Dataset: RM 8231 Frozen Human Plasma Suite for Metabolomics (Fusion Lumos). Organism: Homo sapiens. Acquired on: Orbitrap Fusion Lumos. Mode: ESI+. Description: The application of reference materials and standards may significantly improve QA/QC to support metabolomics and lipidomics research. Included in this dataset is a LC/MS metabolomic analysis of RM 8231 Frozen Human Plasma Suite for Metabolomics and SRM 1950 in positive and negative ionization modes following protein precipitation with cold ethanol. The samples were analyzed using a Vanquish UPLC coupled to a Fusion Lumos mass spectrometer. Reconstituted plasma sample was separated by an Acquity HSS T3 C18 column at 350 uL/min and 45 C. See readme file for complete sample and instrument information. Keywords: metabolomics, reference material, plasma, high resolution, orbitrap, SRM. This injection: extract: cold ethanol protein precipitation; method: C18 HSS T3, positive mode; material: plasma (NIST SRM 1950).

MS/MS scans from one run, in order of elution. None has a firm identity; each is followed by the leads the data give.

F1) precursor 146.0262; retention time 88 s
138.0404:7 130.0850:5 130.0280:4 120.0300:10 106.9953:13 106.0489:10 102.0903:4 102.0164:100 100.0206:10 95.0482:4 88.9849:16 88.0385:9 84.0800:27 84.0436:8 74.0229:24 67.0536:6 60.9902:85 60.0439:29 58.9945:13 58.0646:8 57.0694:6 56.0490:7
Ion formula C5H8NO2S+; adduct and structure open. A better scan would help confirm this. Much of the strong signal is not assigned to this ion.

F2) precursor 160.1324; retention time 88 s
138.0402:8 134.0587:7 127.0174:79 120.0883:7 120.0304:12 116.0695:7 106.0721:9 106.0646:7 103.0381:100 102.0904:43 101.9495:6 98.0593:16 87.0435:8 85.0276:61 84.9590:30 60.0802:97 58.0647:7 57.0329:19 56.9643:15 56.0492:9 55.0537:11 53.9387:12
Ion formula C8H18NO2+; adduct and structure open. Much of the strong signal is not assigned to this ion.

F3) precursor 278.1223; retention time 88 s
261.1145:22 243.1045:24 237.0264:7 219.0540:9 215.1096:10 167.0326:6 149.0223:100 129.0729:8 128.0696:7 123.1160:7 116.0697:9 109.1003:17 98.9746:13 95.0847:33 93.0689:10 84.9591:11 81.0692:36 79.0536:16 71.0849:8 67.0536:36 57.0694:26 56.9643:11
Ion formula C11H20NO7+; adduct and structure open. Class: Carboxylic acids and derivatives. A better scan would help confirm this. (p = 0.98).
Peaks:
  57.0694 = C4H9+
  67.0536 = C5H7+
  71.0849 = C5H11+
  79.0536 = C6H7+ (loss of C5H13NO7)
  81.0692 = C6H9+ (loss of C5H11NO7)
  93.0689 = C7H9+ (loss of C4H11NO7)
  95.0847 = C7H11+ (loss of C4H9NO7)
  109.1003 = C8H13+ (loss of C3H7NO7)
  116.0697 = C5H10NO2+ (loss of C6H10O5)
  123.1160 = C9H15+ (loss of C2H5NO7)
  128.0696 = C6H10NO2+ (loss of C5H10O5)
  149.0223 = C8H5O3+ (loss of C3H15NO4)
  167.0326 = C8H7O4+ (loss of C3H13NO3)

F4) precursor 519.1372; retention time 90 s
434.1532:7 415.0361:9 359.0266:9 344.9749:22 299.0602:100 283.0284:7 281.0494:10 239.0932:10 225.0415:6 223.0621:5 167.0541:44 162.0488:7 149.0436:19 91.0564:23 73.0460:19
Reads as siloxane background ion. (p = 0.95)

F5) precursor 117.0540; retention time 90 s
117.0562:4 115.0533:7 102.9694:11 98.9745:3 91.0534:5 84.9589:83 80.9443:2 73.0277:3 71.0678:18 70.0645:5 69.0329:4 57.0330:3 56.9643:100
Best ion formula, uncertain: C5H9O3+. May be an in-source fragment. Much of the strong signal is not assigned to this ion.

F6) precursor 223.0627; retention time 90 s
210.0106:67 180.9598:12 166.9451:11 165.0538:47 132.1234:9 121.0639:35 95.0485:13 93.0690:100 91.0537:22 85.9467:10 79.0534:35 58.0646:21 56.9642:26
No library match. Formula: undetermined. Small ions: 121.0639 C8H9O+, 95.0485 C6H7O+, 93.0690 C7H9+, 91.0537 C7H7+, 79.0534 C6H7+, 58.0646 C3H8N+. Commonly read as 91.0537 (benzyl or tropylium), though other structures fit.

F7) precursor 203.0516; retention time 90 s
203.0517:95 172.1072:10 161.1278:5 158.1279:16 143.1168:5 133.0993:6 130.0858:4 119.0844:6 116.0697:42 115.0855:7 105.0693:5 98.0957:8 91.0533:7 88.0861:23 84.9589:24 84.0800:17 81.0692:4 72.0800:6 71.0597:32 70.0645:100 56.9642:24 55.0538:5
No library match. Formula: undetermined. Small ions: 105.0693 C8H9+, 91.0533 C7H7+, 71.0597 C3H7N2+.

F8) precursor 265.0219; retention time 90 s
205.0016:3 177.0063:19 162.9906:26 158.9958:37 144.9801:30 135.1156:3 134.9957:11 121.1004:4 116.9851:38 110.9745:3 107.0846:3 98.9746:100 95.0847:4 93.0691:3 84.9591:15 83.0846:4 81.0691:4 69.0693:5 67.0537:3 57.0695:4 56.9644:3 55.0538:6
Likely calcium adduct ion: CaC7H13O8+. A better scan would help confirm this. (p = 0.90)

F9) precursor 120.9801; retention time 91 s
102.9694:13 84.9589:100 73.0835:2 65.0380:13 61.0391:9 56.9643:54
Likely calcium adduct ion: CaCH5O4+. (p = 0.56)

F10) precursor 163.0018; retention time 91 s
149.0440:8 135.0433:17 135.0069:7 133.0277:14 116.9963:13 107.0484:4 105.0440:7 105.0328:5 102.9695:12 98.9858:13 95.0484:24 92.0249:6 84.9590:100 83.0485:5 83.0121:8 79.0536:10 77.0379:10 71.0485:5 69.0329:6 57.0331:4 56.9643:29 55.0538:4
Likely calcium adduct ion: CaC2H7N2O4+. (p = 0.62)

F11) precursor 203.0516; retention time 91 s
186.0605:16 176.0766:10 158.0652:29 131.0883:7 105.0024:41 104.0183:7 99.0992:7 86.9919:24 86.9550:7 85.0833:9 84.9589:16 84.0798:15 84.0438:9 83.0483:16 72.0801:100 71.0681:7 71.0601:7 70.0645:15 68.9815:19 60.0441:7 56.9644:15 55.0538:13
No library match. Formula: undetermined. Small ions: 84.0438 C4H6NO+.

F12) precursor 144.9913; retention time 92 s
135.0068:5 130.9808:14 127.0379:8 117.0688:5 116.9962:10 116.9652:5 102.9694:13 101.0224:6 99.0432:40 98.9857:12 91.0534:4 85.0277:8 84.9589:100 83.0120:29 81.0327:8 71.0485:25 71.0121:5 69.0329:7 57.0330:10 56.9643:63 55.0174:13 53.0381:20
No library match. Formula: undetermined. Mass differences fit CH2O2 to 98.9857. Small ions: 83.0120 C4H3O2+.

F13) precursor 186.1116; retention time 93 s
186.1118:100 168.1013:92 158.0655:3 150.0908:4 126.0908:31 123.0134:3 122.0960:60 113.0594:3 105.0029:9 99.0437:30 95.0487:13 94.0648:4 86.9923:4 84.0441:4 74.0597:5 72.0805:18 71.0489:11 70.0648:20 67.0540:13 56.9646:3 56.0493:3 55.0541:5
Likely formula C9H15NO3 ([M+H]+, ion C9H16NO3+). (p = 0.86).
Peaks:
  55.0541 = C4H7+ (loss of C5H9NO3)
  67.0540 = C5H7+ (loss of C4H9NO3)
  70.0648 = C4H8N+ (loss of C5H8O3)
  71.0489 = C4H7O+ (loss of C5H9NO2)
  72.0805 = C4H10N+ (loss of C5H6O3)
  74.0597 = C3H8NO+ (loss of C6H8O2)
  84.0441 = C4H6NO+ (loss of C5H10O2)
  94.0648 = C6H8N+ (loss of C3H8O3)
  95.0487 = C6H7O+ (loss of C3H9NO2)
  99.0437 = C5H7O2+ (loss of C4H9NO)
  122.0960 = C8H12N+ (loss of CH2O2 + H2O)
  126.0908 = C7H12NO+ (loss of C2H4O2)
  168.1013 = C9H14NO2+ (loss of H2O)
  186.1118 = precursor

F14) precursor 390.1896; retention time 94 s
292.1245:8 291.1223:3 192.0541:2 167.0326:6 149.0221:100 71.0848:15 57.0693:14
Best ion formula, uncertain: C21H28NO6+. (p = 0.78).
Peaks:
  57.0693 = C4H9+
  71.0848 = C5H11+
  149.0221 = C8H5O3+
  167.0326 = C8H7O4+

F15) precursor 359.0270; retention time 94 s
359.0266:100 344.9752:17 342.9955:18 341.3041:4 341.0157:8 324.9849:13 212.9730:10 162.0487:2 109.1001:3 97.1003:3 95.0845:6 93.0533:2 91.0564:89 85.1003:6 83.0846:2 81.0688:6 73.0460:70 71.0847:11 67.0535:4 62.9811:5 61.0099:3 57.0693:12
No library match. Formula: undetermined. Small ions: 95.0845 C7H11+, 85.1003 C6H13+, 81.0688 C6H9+, 71.0847 C5H11+, 57.0693 C4H9+.

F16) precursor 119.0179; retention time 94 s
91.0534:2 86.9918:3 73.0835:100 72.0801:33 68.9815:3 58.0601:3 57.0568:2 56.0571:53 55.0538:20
Likely magnesium adduct ion: MgC2H7O4+. A better scan would help confirm this. (p = 0.85)

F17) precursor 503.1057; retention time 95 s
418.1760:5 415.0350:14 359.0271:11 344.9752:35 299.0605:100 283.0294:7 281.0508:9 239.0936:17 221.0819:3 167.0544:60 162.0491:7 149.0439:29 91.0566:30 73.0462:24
Reads as siloxane background ion. (p = 0.95)

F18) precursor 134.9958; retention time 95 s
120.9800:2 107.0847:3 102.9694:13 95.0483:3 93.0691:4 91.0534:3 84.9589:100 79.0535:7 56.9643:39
Likely calcium adduct ion: CaC2H7O4+. (p = 0.78)

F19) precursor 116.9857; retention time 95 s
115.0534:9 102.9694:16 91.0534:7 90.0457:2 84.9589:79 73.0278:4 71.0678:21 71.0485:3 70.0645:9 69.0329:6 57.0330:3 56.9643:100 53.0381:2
Reads as inorganic or metal-containing ion. (p = 0.80)

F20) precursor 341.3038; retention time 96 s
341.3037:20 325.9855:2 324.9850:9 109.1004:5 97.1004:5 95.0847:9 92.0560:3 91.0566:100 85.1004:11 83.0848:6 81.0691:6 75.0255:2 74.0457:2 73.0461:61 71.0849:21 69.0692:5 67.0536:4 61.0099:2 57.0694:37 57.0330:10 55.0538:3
Ion formula C21H41O3+; adduct and structure open. A better scan would help confirm this. Much of the strong signal is not assigned to this ion.

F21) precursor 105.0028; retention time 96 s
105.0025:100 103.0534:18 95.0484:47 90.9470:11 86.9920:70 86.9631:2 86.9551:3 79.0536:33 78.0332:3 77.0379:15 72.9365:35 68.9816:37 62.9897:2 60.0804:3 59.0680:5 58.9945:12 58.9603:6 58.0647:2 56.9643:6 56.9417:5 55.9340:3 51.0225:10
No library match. Formula: undetermined. Mass differences fit H2O to 86.9920, 2 H2O to 68.9816.

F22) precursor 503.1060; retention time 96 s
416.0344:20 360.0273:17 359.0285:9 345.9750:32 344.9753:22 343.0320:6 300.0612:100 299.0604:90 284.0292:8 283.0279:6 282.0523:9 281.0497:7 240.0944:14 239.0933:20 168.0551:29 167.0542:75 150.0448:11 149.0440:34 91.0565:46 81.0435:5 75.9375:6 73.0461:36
Reads as siloxane background ion. (p = 0.95)
